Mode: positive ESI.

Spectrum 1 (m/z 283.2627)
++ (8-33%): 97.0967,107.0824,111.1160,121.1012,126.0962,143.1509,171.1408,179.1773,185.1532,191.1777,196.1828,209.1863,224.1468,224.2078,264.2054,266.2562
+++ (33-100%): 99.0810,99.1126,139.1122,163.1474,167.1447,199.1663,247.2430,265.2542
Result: Neutral losses: 2 H2O to 247.2430. Fragments with one fitting formula: 139.1122 C9H15O+, 111.1160 C8H15+, 99.0810 C6H11O+. No formula scored well. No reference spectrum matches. RT 7.6 min.

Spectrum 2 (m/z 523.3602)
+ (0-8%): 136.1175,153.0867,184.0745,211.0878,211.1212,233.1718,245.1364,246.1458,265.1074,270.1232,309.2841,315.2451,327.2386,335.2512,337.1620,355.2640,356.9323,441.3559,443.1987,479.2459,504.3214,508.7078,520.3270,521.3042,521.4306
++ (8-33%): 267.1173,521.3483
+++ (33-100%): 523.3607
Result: Tentative composition C28H52NaO7+. This scan alone may not settle the call. RT 7.7 min.

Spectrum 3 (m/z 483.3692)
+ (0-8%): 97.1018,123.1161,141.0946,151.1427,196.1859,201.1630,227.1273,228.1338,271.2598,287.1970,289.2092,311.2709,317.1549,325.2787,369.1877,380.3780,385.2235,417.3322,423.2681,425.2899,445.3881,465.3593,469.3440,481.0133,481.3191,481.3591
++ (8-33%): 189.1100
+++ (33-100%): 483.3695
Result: Tentative composition C28H51O6+. Possibly formed in the source. RT 7.7 min.

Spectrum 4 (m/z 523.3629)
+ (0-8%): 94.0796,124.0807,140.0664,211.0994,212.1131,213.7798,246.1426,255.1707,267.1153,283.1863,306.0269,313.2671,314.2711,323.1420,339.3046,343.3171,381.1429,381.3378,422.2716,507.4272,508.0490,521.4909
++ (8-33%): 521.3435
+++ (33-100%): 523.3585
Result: Tentative composition C28H52NaO7+. This scan alone may not settle the call. RT 7.7 min.

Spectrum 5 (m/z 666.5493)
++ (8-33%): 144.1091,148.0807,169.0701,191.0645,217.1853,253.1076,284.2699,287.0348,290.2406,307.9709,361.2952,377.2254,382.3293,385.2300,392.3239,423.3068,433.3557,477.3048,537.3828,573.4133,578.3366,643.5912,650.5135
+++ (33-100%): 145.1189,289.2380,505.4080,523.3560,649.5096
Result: Tentative composition C36H76NO9+. This scan alone may not settle the call. RT 7.7 min.

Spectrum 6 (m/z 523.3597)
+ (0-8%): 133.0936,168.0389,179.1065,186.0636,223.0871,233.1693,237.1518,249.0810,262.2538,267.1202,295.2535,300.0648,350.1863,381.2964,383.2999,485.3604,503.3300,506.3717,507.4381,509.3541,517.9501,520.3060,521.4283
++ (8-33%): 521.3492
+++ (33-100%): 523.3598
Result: Tentative composition C28H52NaO7+. This scan alone may not settle the call. RT 7.7 min.

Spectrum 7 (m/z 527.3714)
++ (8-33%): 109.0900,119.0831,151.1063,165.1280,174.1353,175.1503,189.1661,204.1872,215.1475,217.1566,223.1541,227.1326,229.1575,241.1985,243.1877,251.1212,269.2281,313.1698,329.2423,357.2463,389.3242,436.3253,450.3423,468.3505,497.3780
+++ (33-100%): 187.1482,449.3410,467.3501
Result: Ion formula C33H51O5+; adduct and structure open. This scan alone may not settle the call. Some main peaks are unassigned, so the spectrum may be mixed. RT 7.8 min.

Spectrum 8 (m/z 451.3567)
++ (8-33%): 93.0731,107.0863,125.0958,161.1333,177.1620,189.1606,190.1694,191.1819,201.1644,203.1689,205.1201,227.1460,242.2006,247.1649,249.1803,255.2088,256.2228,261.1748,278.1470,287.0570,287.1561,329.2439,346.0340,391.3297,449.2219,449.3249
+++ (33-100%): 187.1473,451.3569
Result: Tentative composition C31H47O2+. RT 7.9 min.

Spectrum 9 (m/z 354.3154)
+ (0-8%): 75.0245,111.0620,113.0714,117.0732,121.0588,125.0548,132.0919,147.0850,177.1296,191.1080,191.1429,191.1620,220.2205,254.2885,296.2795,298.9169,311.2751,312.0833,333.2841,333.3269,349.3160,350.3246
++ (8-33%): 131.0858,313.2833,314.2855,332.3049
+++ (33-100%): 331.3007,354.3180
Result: Fragments with one fitting formula: 131.0858 C10H11+, 113.0714 C5H9N2O+. No formula scored well. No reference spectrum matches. RT 7.9 min.

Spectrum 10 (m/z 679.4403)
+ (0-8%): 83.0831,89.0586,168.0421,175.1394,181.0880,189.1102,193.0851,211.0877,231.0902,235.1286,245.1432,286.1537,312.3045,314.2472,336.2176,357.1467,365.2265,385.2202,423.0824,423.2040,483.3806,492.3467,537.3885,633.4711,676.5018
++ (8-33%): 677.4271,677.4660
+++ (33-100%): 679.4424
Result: Ion formula C36H64NaO10+; adduct and structure open. This scan alone may not settle the call. RT 8.0 min.

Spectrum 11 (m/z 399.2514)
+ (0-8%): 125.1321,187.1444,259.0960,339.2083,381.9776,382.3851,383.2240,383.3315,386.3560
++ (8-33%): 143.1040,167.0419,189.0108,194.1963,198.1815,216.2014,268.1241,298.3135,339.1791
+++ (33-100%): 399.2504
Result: Tentative composition C23H36NaO4+. This scan alone may not settle the call. RT 8.1 min.

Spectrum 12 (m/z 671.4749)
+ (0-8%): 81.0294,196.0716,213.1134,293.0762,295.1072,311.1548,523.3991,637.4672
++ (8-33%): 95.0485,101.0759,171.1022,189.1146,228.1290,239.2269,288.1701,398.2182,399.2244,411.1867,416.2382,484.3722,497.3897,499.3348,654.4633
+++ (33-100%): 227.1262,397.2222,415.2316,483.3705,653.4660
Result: Tentative composition C37H67O10+. RT 8.1 min.
Fragment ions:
  95.0485 C6H7O+
  171.1022 C9H15O3+
  213.1134 C11H17O4+
  227.1262 C12H19O4+
  397.2222 C21H33O7+
  415.2316 C21H35O8+
  416.2382 C21H36O8+•
  483.3705 C28H51O6+ loss of C9H16O4
  523.3991 C31H55O6+ loss of C6H12O4
  653.4660 C37H65O9+ loss of H2O

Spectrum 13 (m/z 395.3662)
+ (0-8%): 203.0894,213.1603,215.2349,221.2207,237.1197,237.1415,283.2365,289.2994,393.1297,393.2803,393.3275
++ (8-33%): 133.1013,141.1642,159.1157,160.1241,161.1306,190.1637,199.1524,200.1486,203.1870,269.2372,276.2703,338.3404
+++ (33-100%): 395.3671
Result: Tentative composition C29H47+. This scan alone may not settle the call. RT 8.3 min.

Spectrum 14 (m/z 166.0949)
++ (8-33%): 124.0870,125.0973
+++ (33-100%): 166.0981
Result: Ion C8H12N3O+, likely [M+H]+ of C8H11N3O; structure open. RT 8.4 min.
Fragment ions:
  124.0870 C6H10N3+ loss of C2H2O
  166.0981 C8H12N3O+ precursor

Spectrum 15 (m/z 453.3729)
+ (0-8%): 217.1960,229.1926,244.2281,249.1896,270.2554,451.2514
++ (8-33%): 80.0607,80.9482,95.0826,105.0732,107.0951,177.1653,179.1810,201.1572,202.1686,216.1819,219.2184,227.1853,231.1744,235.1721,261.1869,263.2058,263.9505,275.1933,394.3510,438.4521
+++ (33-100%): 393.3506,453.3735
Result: Tentative composition C31H49O2+. RT 8.8 min.

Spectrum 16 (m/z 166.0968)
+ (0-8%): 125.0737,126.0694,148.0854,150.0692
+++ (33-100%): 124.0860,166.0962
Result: Ion C8H12N3O+, likely [M+H]+ of C8H11N3O; structure open. This scan alone may not settle the call. RT 8.8 min.
Fragment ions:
  124.0860 C6H10N3+ loss of C2H2O
  166.0962 C8H12N3O+ precursor
Possible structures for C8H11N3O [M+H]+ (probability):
  N-(2,5-dimethylpyrimidin-4-yl)acetamide, CC(=O)Nc1nc(C)ncc1C (in silico), p=6%
  N-(2,6-dimethylpyrimidin-4-yl)acetamide, CC(=O)Nc1cc(C)nc(C)n1 (in silico), p=4%
  N-(4,6-dimethylpyrimidin-2-yl)acetamide, CC(=O)Nc1nc(C)cc(C)n1, p=4%
  other, p=86%

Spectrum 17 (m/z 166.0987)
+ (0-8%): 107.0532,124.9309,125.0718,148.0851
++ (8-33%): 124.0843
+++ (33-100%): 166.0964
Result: Tentative composition C8H12N3O+. This scan alone may not settle the call. RT 8.8 min.

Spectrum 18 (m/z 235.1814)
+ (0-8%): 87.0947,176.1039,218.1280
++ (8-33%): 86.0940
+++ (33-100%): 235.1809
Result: Ion C14H23N2O+, likely [M+H]+ of C14H22N2O; structure open. RT 9.3 min.

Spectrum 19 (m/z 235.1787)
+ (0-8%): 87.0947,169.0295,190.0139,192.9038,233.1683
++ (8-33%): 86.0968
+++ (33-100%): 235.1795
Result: Tentative composition C14H23N2O+. This scan alone may not settle the call. RT 9.5 min.

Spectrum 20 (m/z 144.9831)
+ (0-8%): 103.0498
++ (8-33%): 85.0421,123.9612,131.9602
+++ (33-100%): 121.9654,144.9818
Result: Tentative composition C5H2N2NaS+. This scan alone may not settle the call. Some main peaks are unassigned, so the spectrum may be mixed. RT 9.7 min.

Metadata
Species: Homo sapiens
MS platform: maXis
Preparation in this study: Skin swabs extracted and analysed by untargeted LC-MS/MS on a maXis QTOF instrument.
Material: skin swab
Clinical group: psoriasis
Data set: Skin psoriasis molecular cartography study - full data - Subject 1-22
Keywords: Skin, Psoriasis
